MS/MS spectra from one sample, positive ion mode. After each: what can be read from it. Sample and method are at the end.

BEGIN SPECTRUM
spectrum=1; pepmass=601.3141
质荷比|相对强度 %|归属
177.0309|3|
179.0699|13|
259.0361|15|
315.0989|39|
316.1028|6|
427.1884|2|C19H33NaO7P+
443.1842|4|C19H33NaO8P+
445.1982|2|
471.1772|10|C20H33NaO9P+
472.1822|2|
489.1883|2|C20H35NaO10P+
499.2455|11|
500.2508|3|
501.2613|5|
527.2408|16|C24H41NaO9P+
528.2424|5|
545.2518|16|C24H43NaO10P+
546.2554|5|
601.3137|100|C28H51NaO10P+ precursor
END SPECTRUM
Ion C28H51NaO10P+, likely [M+Na]+ of C28H51O10P; structure open. This scan alone may not settle the call. (p = 0.78). RT 492 s.

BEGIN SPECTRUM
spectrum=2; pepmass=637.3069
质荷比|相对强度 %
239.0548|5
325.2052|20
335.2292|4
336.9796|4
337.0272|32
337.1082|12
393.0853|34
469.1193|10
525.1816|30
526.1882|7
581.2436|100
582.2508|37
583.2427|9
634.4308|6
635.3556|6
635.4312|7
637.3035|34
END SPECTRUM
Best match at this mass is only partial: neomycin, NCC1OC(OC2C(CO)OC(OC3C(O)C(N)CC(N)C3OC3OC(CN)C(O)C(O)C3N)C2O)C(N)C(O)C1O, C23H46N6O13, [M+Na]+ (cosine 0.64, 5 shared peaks). Candidate ion formulas, none certain: C29H49O15+ (78% of fragment height). Losses from the precursor: C4H8 to 581.2436. RT 497 s.

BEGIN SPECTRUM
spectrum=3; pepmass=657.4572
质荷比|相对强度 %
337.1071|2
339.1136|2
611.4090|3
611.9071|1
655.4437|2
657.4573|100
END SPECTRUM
Ion formula probably C34H66NaO10+. This scan alone may not settle the call. RT 508 s.

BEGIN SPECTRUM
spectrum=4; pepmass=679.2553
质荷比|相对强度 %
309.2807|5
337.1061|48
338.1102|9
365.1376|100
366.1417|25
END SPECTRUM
Candidate ion formulas, none certain: C33H43O15+ (83% of fragment height); C40H39O10+ (83% of fragment height). RT 509 s.

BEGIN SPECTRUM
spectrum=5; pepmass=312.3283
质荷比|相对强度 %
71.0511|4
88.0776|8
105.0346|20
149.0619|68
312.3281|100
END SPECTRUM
Composition C20H42NO+; not identified further. This scan alone may not settle the call. RT 530 s.

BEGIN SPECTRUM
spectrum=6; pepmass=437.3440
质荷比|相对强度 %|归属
123.1175|1|C9H15+
135.1200|1|
137.1352|2|
149.0987|1|
149.1334|1|C11H17+
173.1343|1|C13H17+
191.1807|2|C14H23+
213.1309|1|
227.1166|1|
235.1743|1|
287.2346|3|C20H31O+
419.3309|4|C30H43O+
437.3438|100|C30H45O2+ precursor
END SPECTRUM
Ion formula probably C30H45O2+. (p = 0.61). RT 531 s.

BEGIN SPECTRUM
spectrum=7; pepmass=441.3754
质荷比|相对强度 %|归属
95.0841|3|C7H11+
107.0841|2|C8H11+
111.1170|2|C8H15+
121.1046|5|
123.1172|4|C9H15+
133.1013|2|C10H13+
135.1189|5|C10H15+
137.1357|4|
139.1143|2|
149.0979|4|C10H13O+
149.1369|3|
175.1491|3|C13H19+
177.1658|4|C13H21+
189.1661|4|C14H21+
191.1808|5|C14H23+
233.1930|7|C16H25O+
235.1672|4|C15H23O2+
285.2273|3|
287.2384|13|C20H31O+
288.2410|2|
303.2288|2|
405.3598|2|
423.3654|5|C30H47O+
438.3451|8|
438.5094|2|
439.3179|2|
439.3519|3|
441.3743|100|C30H49O2+ precursor
END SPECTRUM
Ion C30H49O2+, likely [M+H]+ of C30H48O2; structure open. This scan alone may not settle the call. (p = 0.70). RT 534 s.
Candidates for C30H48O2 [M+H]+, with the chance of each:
11-oxo-alpha-amyrin, CC1CCC2(C)CCC3(C)C(=CC(=O)C4C5(C)CCC(O)C(C)(C)C5CCC43C)C2C1C 0.12
11-oxo-beta-amyrin, CC1(C)CCC2(C)CCC3(C)C(=CC(=O)C4C5(C)CCC(O)C(C)(C)C5CCC43C)C2C1 0.10
something else 0.78

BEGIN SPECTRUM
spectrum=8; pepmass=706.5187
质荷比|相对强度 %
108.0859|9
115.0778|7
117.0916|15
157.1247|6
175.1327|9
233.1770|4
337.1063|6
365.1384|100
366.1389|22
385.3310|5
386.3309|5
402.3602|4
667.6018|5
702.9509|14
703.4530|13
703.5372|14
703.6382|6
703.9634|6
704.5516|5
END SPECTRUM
Ion formula probably C41H73NO6P+. This ion alone may not settle the call. RT 547 s.

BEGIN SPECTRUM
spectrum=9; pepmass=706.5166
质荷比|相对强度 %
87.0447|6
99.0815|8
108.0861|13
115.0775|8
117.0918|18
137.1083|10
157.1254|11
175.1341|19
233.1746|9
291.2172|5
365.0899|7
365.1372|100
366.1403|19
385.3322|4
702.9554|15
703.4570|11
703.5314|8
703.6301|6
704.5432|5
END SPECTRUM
Ion formula probably C41H73NO6P+. This ion alone may not settle the call. RT 548 s.

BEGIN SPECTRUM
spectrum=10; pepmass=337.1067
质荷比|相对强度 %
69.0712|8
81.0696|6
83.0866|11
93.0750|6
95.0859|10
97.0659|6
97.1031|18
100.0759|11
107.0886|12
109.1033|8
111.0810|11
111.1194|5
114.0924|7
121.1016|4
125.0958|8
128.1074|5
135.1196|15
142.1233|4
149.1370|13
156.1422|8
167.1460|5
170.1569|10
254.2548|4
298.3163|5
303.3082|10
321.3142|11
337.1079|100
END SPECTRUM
Ion formula probably C18H18NaO5+. This scan alone may not settle the call. RT 549 s.

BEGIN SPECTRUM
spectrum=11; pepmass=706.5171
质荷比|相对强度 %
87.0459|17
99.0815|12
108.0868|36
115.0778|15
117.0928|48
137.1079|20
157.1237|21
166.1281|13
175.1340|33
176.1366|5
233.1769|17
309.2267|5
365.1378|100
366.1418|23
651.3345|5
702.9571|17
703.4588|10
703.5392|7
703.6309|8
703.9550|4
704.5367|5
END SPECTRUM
Ion formula probably C41H73NO6P+. This ion alone may not settle the call. RT 550 s.

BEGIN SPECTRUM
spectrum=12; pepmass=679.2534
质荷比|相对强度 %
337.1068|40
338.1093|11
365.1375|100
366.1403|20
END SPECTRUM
Candidate ion formulas, none certain: C40H39O10+ (85% of fragment height). RT 556 s.

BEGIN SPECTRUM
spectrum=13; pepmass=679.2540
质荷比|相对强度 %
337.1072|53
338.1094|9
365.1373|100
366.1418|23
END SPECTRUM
Candidate ion formulas, none certain: C40H39O10+ (85% of fragment height). RT 558 s.

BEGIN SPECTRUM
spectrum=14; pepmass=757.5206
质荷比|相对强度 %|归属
117.0936|1|
157.1037|1|
175.1348|1|
184.0745|5|
186.1245|1|C11H17NNa+
337.1051|1|
389.2515|2|
445.2371|1|
446.2423|1|
447.2959|1|
505.3385|2|
506.3310|1|
563.3756|1|
621.4297|1|
669.9305|1|
670.4388|1|
679.4617|1|
737.5030|1|
755.4619|2|
757.5204|100|C42H75N2NaO6P+ precursor
END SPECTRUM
Ion formula probably C42H75N2NaO6P+. This ion alone may not settle the call. (p = 0.74). RT 559 s.

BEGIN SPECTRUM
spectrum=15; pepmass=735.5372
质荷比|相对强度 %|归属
79.0660|5|
87.0456|22|C4H7O2+
99.0826|10|
101.0975|6|C6H13O+
108.0879|32|
115.0773|28|C6H11O2+
117.0927|58|C6H13O2+
118.0968|5|
137.1078|31|
157.1234|28|C9H17O2+
159.1391|6|C9H19O2+
166.1286|8|
175.1358|37|
176.1392|5|
184.0752|100|
185.0770|5|
204.1530|6|
224.1675|6|C13H22NO2+
233.1752|20|
291.2178|11|
309.2266|8|
337.1092|9|
367.2681|12|C25H35O2+
END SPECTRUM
Ion formula probably C42H76N2O6P+. This scan alone may not settle the call. (p = 0.58). RT 560 s.

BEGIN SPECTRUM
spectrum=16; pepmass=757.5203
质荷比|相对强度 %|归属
117.0930|1|C6H13O2+
157.1027|1|C12H13+
175.1341|1|
184.0751|1|
186.1229|1|
233.1763|1|
331.2117|1|
389.2540|1|
390.2593|1|
445.2788|1|
447.2937|1|
505.3363|1|
506.3380|1|
563.3812|1|
621.4172|1|
679.4645|1|
737.4969|1|
738.5122|1|
755.4567|1|
757.5190|100|C42H75N2NaO6P+ precursor
END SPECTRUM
Ion formula probably C42H75N2NaO6P+. This ion alone may not settle the call. (p = 0.79). RT 561 s.

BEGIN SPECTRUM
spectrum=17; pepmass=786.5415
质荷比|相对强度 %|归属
115.0771|1|C6H11O2+
117.0922|2|C6H13O2+
157.1255|1|
175.1326|1|C9H19O3+
184.0777|1|C12H10NO+
206.1413|1|C9H20NO4+
233.1740|1|C12H25O4+
273.1885|1|C18H25O2+
389.2507|2|
447.2900|2|
505.3344|1|
563.3799|1|
621.4221|2|
622.4182|1|
679.4623|1|
737.5085|1|
786.5399|100|C44H78NNaO7P+ precursor
END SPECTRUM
A weak lead: PC O-36:6, C44H78NO7P, [M+Na]+. This ion alone may not settle the call. (p = 0.61). RT 571 s.

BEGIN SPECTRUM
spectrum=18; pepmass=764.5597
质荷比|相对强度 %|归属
79.0666|10|
87.0455|23|C4H7O2+
99.0809|16|C6H11O+
101.1003|7|
108.0874|68|
115.0764|30|C6H11O2+
117.0925|100|C6H13O2+
118.0968|8|
137.1081|29|
157.1215|37|C9H17O2+
158.1264|5|
159.1386|6|C9H19O2+
166.1297|31|
175.1350|77|C9H19O3+
176.1404|9|
184.0755|9|
195.1506|7|
204.1571|11|
215.1682|8|
231.1632|6|
233.1774|35|
234.1793|5|
251.1909|5|
291.2139|10|
309.2308|8|
349.2600|7|
367.2757|12|
425.3176|7|C25H46O3P+
END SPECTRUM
Likely the lipid PC O-36:6 (C44H78NO7P, [M+H]+). This scan alone may not settle the call. (p = 0.70). RT 572 s.

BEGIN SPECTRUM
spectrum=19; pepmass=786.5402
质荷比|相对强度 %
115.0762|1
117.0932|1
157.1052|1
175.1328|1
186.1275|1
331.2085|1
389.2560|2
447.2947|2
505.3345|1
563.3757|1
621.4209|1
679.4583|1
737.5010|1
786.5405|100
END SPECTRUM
Ion formula probably C44H78NNaO7P+. This ion alone may not settle the call. RT 573 s.

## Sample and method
Species: Homo sapiens
Acquired on: maXis
Preparation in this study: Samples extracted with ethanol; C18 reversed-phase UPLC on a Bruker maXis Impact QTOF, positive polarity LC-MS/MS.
Sample metadata: method: C18 RP-UPLC maXis Impact positive mode; clinical group: healthy late preterm infant; material: skin swab
Keywords: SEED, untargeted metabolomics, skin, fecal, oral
